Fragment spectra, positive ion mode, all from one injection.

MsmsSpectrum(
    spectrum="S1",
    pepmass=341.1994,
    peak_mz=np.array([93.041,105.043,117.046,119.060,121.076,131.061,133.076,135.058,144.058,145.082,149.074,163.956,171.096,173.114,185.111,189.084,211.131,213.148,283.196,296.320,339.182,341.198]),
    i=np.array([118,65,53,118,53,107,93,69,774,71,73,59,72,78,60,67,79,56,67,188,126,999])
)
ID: Low-mass fragments fit 133.076 C8H9N2+, 121.076 C7H9N2+, 119.060 C7H7N2+. No confident formula. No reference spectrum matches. Retention time: 6.4 min.

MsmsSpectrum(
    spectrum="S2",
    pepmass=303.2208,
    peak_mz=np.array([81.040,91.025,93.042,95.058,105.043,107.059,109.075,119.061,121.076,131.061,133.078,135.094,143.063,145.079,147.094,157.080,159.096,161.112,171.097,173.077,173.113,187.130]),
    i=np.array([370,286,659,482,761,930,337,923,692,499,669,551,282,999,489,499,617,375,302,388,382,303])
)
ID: No confident formula. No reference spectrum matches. Retention time: 6.5 min.

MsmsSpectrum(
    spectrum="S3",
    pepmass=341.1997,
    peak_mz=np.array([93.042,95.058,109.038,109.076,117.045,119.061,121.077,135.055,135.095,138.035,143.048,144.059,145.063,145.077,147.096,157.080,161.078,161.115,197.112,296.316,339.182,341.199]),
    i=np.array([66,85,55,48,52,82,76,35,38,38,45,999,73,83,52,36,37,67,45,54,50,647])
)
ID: Low-mass fragments fit 119.061 C7H7N2+, 117.045 C7H5N2+. No confident formula. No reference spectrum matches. Retention time: 6.5 min.

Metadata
Organism: Sarcophyton glaucum
Instrument: maXis
Study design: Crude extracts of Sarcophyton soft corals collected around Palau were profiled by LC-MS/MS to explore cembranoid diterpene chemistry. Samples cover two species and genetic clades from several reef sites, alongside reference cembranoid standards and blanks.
Method: C18 reverse phase, ESI positive, maXis
Extract: dichloromethane-methanol (1:1)
Latitude and longitude as deposited: 7.21 N, 134.38 E
Strain: S. glaucum clade F
Material: soft coral crude extract
Setting: Neco Channel
Project: Sarcophyton coral samples from Palau
MassIVE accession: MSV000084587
